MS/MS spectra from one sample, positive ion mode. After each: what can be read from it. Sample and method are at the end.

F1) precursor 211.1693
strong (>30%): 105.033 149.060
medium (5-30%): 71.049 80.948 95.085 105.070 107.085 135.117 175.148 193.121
The ion is C13H23O2+. This scan alone may not settle the call. tR 207 s.

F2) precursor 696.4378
strong (>30%): 89.060 [C4H9O2+ (*CCOCCO)] 133.086 [C6H13O3+ (*CCOCCOCCO)]
medium (5-30%): 87.044 [C4H7O2+] 131.070 [C6H11O3+] 177.112 [C8H17O4+ (*CCOCCOCCOCCO)]
weak (<5%): 70.065
Likely HO-PEG15-OH, OCCOCCOCCOCCOCCOCCOCCOCCOCCOCCOCCOCCOCCOCCOCCO (C30H62O16, [M+NH4]+). Class: Organooxygen compounds. (p = 0.89). tR 192 s.
Ranked candidates for C30H62O16 [M+NH4]+: 89% HO-PEG15-OH, OCCOCCOCCOCCOCCOCCOCCOCCOCCOCCOCCOCCOCCOCCOCCO; 11% other

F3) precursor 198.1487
strong (>30%): 74.097 [C4H12N+] 81.070 [C6H9+] 93.070 [C7H9+] 97.065 [C6H9O+] 106.992 125.003 135.117 [C10H15+ (loss of CH5NO2)] 152.143 [C10H18N+ (loss of CH2O2)] 158.003 198.148 [precursor]
Ion formula probably C11H20NO2+. (p = 0.72). tR 213 s.

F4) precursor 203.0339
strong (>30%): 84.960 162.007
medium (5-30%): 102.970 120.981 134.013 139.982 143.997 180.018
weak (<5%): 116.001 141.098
Reads as calcium adduct ion (CaC5H11N2O4+). (p = 0.66). tR 206 s.

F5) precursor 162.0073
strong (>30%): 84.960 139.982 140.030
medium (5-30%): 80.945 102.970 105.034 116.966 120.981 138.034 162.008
Likely inorganic or metal-containing ion. (p = 0.80). tR 205 s.

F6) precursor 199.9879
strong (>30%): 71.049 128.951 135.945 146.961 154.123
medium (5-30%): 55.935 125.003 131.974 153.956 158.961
Likely inorganic or metal-containing ion. (p = 0.80). tR 196 s.

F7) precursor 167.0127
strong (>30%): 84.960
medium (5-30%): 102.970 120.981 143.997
Likely inorganic or metal-containing ion. (p = 0.80). tR 224 s.

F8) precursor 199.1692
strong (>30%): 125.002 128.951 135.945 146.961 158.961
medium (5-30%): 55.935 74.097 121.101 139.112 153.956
Ion C12H23O2+, likely [M+H]+ of C12H22O2; structure open. Some main peaks are unassigned, so the spectrum may be mixed. tR 198 s.

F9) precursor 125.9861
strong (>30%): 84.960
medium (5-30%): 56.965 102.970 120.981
Reads as calcium adduct ion (CaC3H4NO2+). (p = 0.65). tR 225 s.

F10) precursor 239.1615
strong (>30%): 239.161 [precursor]
medium (5-30%): 59.050 [C3H7O+] 81.070 [C6H9+] 89.060 95.085 [C7H11+] 105.033 133.086 141.090 [C8H13O2+ (loss of C4H11NaO)] 149.822 163.075
Ion formula probably C12H24NaO3+. The call may need more than this one scan. (p = 0.66). tR 201 s.

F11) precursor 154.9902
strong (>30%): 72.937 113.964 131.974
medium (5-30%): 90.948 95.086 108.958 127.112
Likely inorganic or metal-containing ion. (p = 0.80). tR 212 s.

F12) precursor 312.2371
strong (>30%): 89.060 [C4H9O2+ (*CCOCCO)] 133.086 [C6H13O3+ (*CCOCCOCCO)]
medium (5-30%): 55.055 [C4H7+] 57.070 [C4H9+ (*CCCC)] 101.096 [C6H13O+ (*CCOCCCC)] 145.122 [C8H17O2+ (*CCOCCOCCCC)] 177.112 189.149 239.149 [C10H23O6+ (*OCCOCCOCCOCCOCCO)] 295.211 [C14H31O6+ (loss of NH3)]
Likely 2-[2-[2-[2-(2-butoxyethoxy)ethoxy]ethoxy]ethoxy]ethanol, CCCCOCCOCCOCCOCCOCCO (C14H30O6, [M+NH4]+). (p = 0.74). tR 212 s.
Ranked candidates for C14H30O6 [M+NH4]+: 74% 2-[2-[2-[2-(2-butoxyethoxy)ethoxy]ethoxy]ethoxy]ethanol, CCCCOCCOCCOCCOCCOCCO; 26% other

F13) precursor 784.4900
strong (>30%): 89.060 [C4H9O2+ (*CCOCCO)] 133.086 [C6H13O3+ (*CCOCCOCCO)]
medium (5-30%): 70.065 87.044 [C4H7O2+] 177.112 [C8H17O4+ (*CCOCCOCCOCCO)]
Likely HO-PEG17-OH, OCCOCCOCCOCCOCCOCCOCCOCCOCCOCCOCCOCCOCCOCCOCCOCCOCCO (C34H70O18, [M+NH4]+). (p = 0.87). tR 199 s.
Ranked candidates for C34H70O18 [M+NH4]+: 87% HO-PEG17-OH, OCCOCCOCCOCCOCCOCCOCCOCCOCCOCCOCCOCCOCCOCCOCCOCCOCCO; 13% other

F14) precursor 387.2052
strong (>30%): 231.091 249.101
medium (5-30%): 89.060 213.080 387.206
Low-mass fragments fit 89.060 C4H9O2+. Tentative formulas, best first: C17H31N4O4S+ (score 0.15, explains 87%). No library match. tR 198 s.

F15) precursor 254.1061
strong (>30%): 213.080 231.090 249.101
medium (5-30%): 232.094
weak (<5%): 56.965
Likely metal adduct ion. (p = 0.59). tR 198 s.

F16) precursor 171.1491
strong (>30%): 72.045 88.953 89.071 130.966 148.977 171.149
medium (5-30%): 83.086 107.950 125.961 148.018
Ion formula probably C9H19N2O+. Some main peaks are unassigned, so the spectrum may be mixed. tR 200 s.

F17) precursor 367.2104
strong (>30%): 87.044 [C4H7O2+] 367.210 [precursor]
medium (5-30%): 70.065 84.965 101.060 [C5H9O2+] 119.997 196.161 313.133
weak (<5%): 59.050 [C3H7O+] 63.898
Ion formula probably C18H32NaO6+. This scan alone may not settle the call. (p = 0.82). tR 210 s.

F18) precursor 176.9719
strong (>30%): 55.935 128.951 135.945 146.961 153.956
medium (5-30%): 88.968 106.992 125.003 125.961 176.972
Likely inorganic or metal-containing ion. (p = 0.80). tR 196 s.

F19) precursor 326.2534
strong (>30%): 59.050 [C3H7O+]
medium (5-30%): 89.060 [C4H9O2+ (*COC(C)CO)] 117.091 [C6H13O2+] 175.133 [C9H19O3+] 309.228 [C15H33O6+ (loss of NH3)]
Likely PPG (5), CC(O)COC(C)COC(C)COC(C)COC(C)CO (C15H32O6, [M+NH4]+). Class: Organooxygen compounds. (p = 0.71). tR 203 s.
Ranked candidates for C15H32O6 [M+NH4]+: 71% PPG (5), CC(O)COC(C)COC(C)COC(C)COC(C)CO; 9% OCCCOCCCOCCCOCCCOCCCO; 3% CC(O)COCC(C)OC(C)COCC(C)OC(C)CO; 17% other

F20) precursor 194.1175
strong (>30%): 135.044 [C8H7O2+ (loss of C3H9N)] 194.118 [precursor]
medium (5-30%): 58.066 [C3H8N+]
weak (<5%): 170.973
Tentatively (4-carboxyphenyl)methyl-trimethylazanium, C[N+](C)(C)Cc1ccc(C(=O)O)cc1 (C11H16NO2, [M]+). (p = 0.57). tR 194 s.
Ranked candidates for C11H16NO2 [M]+: 57% (4-carboxyphenyl)methyl-trimethylazanium, C[N+](C)(C)Cc1ccc(C(=O)O)cc1; 6% (3-carboxyphenyl)methyl-trimethylazanium, C[N+](C)(C)Cc1cccc(C(=O)O)c1; 37% other

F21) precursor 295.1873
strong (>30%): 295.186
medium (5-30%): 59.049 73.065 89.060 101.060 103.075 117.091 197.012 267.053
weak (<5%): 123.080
Low-mass fragments fit 101.060 C5H9O2+, 89.060 C4H9O2+, 73.065 C4H9O+, 59.049 C3H7O+. Commonly read as 89.060 (polyethylene glycol unit), though other structures fit. No formula scored well. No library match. tR 201 s.

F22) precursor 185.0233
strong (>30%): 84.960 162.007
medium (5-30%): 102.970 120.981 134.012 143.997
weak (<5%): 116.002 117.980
Reads as calcium adduct ion (CaC5H9N2O3+). (p = 0.93). tR 205 s.

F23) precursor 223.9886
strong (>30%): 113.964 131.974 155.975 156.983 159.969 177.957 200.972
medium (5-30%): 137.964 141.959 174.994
Likely inorganic or metal-containing ion. (p = 0.80). tR 213 s.

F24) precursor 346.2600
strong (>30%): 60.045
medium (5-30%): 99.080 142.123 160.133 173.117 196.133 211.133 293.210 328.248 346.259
Tentative formulas, best first: C18H36NO5+ (score 0.66, explains 81%). If right, neutral C18H35NO5, [M+H]+. Assuming C18H36NO5+: fragment formulas: 328.248 C18H34NO4+, 293.210 C18H29O3+, 173.117 C9H17O3+, 160.133 C8H18NO2+, 142.123 C8H16NO+, 99.080 C6H11O+, 60.045 C2H6NO+. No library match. tR 216 s.

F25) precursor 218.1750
strong (>30%): 58.066 [C3H8N+] 74.060 [C3H8NO+] 102.055 [C4H8NO2+] 172.170 [C10H22NO+ (loss of CH2O2)] 176.972 218.176 [precursor]
medium (5-30%): 56.050 [C3H6N+] 172.952 190.963 194.983
Tentatively 2-amino-4-heptoxybutanoic acid, CCCCCCCOCCC(N)C(=O)O (C11H23NO3, [M+H]+). (p = 0.64). tR 215 s.
Ranked candidates for C11H23NO3 [M+H]+: 64% 2-amino-4-heptoxybutanoic acid, CCCCCCCOCCC(N)C(=O)O; 36% other

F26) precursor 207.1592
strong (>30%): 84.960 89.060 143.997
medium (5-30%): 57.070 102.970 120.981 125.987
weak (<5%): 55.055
The ion is C10H23O4+. This scan alone may not settle the call. Some main peaks are unassigned, so the spectrum may be mixed. tR 191 s.

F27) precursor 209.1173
strong (>30%): 67.055 [C5H7+] 81.034 [C5H5O+] 81.070 [C6H9+] 84.960 107.049 [C7H7O+] 121.101 [C9H13+ (loss of C3H4O3)] 143.997
medium (5-30%): 93.070 [C7H9+] 102.970 145.101 [C11H13+ (loss of CH2O2 + H2O)]
The ion is C12H17O3+. (p = 0.98). tR 200 s.

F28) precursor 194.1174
strong (>30%): 135.044 [C8H7O2+ (loss of C3H9N)] 194.117 [precursor]
medium (5-30%): 58.066 [C3H8N+]
weak (<5%): 107.049 [C7H7O+ (loss of C4H9NO)]
Tentatively (4-carboxyphenyl)methyl-trimethylazanium, C[N+](C)(C)Cc1ccc(C(=O)O)cc1 (C11H16NO2, [M]+). (p = 0.58). tR 225 s.
Ranked candidates for C11H16NO2 [M]+: 58% (4-carboxyphenyl)methyl-trimethylazanium, C[N+](C)(C)Cc1ccc(C(=O)O)cc1; 6% (3-carboxyphenyl)methyl-trimethylazanium, C[N+](C)(C)Cc1cccc(C(=O)O)c1; 36% other

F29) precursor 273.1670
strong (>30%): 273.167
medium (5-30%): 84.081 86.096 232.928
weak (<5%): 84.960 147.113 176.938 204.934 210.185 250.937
Likely inorganic or metal-containing ion. This scan alone may not settle the call. (p = 0.78). tR 203 s.

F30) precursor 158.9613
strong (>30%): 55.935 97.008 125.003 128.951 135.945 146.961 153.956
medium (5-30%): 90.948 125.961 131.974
Likely inorganic or metal-containing ion. (p = 0.80). tR 196 s.

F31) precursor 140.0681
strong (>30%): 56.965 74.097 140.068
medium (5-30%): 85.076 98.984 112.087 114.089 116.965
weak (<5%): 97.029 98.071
The ion is C5H11NNaO2+. This ion alone may not settle the call. Some main peaks are unassigned, so the spectrum may be mixed. tR 217 s.

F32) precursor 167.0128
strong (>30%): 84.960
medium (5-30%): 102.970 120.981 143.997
Likely inorganic or metal-containing ion. (p = 0.80). tR 194 s.

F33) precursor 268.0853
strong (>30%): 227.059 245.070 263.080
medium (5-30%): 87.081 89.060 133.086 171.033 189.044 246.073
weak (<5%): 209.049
Low-mass fragments fit 133.086 C6H13O3+, 89.060 C4H9O2+, 87.081 C5H11O+. No formula scored well. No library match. tR 193 s.

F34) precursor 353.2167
strong (>30%): 87.044 [C4H7O2+]
medium (5-30%): 59.050 [C3H7O+] 89.060 [C4H9O2+] 101.060 [C5H9O2+]
weak (<5%): 133.086 [C6H13O3+] 147.102 [C7H15O3+]
Ion C16H33O8+, likely [M+H]+ of C16H32O8; structure open. (p = 0.76). tR 193 s.
Ranked candidates for C16H32O8 [M+H]+: 12% CCOCCOCCOCCOCCOCCOCCOC(C)=O; 6% CCOCCOCCOCCOCCOCCOCCC(=O)OC; 6% 1,4,7,10,13,16,19,22-octaoxacyclotetracosane, C1COCCOCCOCCOCCOCCOCCOCCO1; 4% CCOC(=O)CCOCCOCCOCCOCCOCCOC; 72% other

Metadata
Organism: Homo sapiens
Acquired on: Q Exactive
Run details: material: saliva; extract: 80% methanol; time: 12:00 h
Project: SEED - Saliva Dataset
Keywords: saliva, human, SEED
